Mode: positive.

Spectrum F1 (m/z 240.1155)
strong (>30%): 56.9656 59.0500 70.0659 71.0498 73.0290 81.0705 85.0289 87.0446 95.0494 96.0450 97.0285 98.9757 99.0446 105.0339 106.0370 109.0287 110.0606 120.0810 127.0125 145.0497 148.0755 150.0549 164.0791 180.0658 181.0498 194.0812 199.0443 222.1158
Reads as metal adduct ion. This scan alone may not settle the call. Estimated probability 0.69. Observed at 0.4 min.

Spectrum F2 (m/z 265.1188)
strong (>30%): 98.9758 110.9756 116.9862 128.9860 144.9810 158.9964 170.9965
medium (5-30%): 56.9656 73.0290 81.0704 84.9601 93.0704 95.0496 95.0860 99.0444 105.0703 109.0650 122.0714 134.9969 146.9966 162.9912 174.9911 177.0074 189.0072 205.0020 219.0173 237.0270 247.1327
Ion formula C13H17N2O4+; adduct and structure open. This scan alone may not settle the call. Some main peaks are unassigned, so the spectrum may be mixed. Observed at 0.5 min.

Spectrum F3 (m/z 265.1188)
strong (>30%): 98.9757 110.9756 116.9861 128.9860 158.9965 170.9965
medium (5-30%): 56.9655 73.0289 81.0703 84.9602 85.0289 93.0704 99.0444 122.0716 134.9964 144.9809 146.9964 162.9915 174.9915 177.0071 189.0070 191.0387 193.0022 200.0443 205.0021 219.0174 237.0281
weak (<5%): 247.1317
Reads as calcium adduct ion (CaC7H21N4O4+). Estimated probability 0.87. Observed at 0.4 min.

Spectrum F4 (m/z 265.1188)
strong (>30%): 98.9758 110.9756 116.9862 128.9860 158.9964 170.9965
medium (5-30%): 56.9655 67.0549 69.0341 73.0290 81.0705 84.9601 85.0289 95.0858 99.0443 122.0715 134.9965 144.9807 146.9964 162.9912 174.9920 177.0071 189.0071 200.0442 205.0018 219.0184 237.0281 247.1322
Reads as calcium adduct ion (CaC7H21N4O4+). Estimated probability 0.87. Observed at 0.5 min.

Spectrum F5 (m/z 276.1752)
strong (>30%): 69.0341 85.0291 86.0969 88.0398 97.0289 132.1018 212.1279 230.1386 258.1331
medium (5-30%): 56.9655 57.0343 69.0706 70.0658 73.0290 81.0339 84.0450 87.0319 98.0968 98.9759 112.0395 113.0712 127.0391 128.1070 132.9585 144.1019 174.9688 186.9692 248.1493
Reads as inorganic or metal-containing ion. This scan alone may not settle the call. Estimated probability 0.78. Observed at 0.4 min.

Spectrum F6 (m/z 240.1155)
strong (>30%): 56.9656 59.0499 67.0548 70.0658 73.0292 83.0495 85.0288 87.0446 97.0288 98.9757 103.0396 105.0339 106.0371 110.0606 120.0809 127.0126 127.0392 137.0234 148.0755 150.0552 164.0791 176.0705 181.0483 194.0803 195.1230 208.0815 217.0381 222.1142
Reads as metal adduct ion. This scan alone may not settle the call. Estimated probability 0.69. Observed at 0.4 min.

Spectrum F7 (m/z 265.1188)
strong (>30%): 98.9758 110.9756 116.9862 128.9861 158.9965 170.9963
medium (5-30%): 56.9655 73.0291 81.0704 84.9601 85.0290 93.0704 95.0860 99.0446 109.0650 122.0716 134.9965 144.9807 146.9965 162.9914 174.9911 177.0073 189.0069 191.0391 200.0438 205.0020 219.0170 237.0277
Reads as calcium adduct ion (CaC7H21N4O4+). Estimated probability 0.87. Observed at 0.5 min.

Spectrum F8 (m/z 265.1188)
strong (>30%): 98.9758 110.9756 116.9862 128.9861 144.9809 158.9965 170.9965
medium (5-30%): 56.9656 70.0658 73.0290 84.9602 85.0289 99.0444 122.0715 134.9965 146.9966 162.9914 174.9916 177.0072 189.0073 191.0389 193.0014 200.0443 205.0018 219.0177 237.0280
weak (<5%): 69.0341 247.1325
Reads as calcium adduct ion (CaC7H21N4O4+). Estimated probability 0.87. Observed at 0.4 min.

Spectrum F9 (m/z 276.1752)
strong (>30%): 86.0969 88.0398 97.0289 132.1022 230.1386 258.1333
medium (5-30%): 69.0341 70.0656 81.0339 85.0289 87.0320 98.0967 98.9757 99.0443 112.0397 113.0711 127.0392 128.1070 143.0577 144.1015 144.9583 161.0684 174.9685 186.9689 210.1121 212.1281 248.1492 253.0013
Reads as inorganic or metal-containing ion. This scan alone may not settle the call. Estimated probability 0.78. Observed at 0.4 min.

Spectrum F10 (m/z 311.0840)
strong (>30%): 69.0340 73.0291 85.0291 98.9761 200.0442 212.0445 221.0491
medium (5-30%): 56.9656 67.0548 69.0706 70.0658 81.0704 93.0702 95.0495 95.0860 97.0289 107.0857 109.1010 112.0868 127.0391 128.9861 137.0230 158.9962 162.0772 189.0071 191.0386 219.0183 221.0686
Reads as calcium adduct ion (CaC10H23O6S+). Estimated probability 0.56. Observed at 0.4 min.

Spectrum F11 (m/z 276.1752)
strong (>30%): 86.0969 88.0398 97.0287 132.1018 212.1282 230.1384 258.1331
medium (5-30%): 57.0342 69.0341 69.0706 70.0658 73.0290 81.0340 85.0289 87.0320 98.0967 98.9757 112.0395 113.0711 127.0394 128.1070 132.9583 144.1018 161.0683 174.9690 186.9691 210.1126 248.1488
Reads as inorganic or metal-containing ion. This scan alone may not settle the call. Estimated probability 0.78. Observed at 0.4 min.

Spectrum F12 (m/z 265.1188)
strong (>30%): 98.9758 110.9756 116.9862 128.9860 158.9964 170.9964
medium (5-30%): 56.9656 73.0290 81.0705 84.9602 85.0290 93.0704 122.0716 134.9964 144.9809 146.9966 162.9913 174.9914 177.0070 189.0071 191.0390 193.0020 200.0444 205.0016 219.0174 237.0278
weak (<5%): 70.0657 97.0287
Reads as calcium adduct ion (CaC7H21N4O4+). Estimated probability 0.87. Observed at 0.5 min.

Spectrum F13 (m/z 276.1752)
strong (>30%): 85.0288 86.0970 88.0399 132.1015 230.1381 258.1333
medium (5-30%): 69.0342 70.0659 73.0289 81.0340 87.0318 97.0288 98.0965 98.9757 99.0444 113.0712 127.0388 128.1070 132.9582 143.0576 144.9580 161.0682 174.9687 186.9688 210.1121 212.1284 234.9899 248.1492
Reads as inorganic or metal-containing ion. This scan alone may not settle the call. Estimated probability 0.78. Observed at 0.5 min.

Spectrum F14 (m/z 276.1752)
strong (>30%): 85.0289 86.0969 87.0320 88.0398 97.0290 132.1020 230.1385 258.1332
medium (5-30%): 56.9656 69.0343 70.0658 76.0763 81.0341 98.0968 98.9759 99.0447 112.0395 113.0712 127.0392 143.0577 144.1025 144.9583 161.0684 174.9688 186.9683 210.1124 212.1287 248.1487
Reads as inorganic or metal-containing ion. This scan alone may not settle the call. Estimated probability 0.78. Observed at 0.4 min.

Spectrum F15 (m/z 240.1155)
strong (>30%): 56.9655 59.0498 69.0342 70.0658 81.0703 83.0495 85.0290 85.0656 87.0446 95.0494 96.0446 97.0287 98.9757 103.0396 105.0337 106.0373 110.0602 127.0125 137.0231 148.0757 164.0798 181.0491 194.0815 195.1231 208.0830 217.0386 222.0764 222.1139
Reads as metal adduct ion. This scan alone may not settle the call. Estimated probability 0.69. Observed at 0.4 min.

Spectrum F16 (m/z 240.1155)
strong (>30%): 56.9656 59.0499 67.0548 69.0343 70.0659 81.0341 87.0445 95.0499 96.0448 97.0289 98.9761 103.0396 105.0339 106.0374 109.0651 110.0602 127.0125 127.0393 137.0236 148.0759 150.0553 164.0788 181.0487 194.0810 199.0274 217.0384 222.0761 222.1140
Reads as metal adduct ion. This scan alone may not settle the call. Estimated probability 0.69. Observed at 0.5 min.

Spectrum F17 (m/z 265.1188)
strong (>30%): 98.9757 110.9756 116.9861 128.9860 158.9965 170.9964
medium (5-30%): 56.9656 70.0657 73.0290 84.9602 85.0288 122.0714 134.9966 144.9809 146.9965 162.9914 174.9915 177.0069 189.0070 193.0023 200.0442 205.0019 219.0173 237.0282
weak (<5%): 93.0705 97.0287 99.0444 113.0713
Reads as calcium adduct ion (CaC7H21N4O4+). Estimated probability 0.87. Observed at 0.4 min.

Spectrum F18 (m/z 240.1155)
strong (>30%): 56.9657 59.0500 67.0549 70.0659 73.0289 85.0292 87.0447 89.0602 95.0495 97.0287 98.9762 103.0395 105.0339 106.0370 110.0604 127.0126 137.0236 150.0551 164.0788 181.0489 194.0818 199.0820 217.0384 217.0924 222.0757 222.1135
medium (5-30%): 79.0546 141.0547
Reads as metal adduct ion. This scan alone may not settle the call. Estimated probability 0.69. Observed at 0.5 min.

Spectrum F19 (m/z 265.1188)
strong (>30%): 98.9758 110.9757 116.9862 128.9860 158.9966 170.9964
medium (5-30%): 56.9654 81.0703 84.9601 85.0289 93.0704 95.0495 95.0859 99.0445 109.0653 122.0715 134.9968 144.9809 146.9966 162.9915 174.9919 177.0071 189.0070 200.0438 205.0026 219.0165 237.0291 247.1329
Reads as calcium adduct ion (CaC7H21N4O4+). Estimated probability 0.87. Observed at 0.5 min.

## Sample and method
Source given for the study: chemicals
Mass spectrometer: Q Exactive Plus
Material: phenylacetyl L-glutamine
Dose: 100 uM
Setting: Floor surface
Time: 10080 min
Data set: Swabbing Project Massive Documents data
Keywords: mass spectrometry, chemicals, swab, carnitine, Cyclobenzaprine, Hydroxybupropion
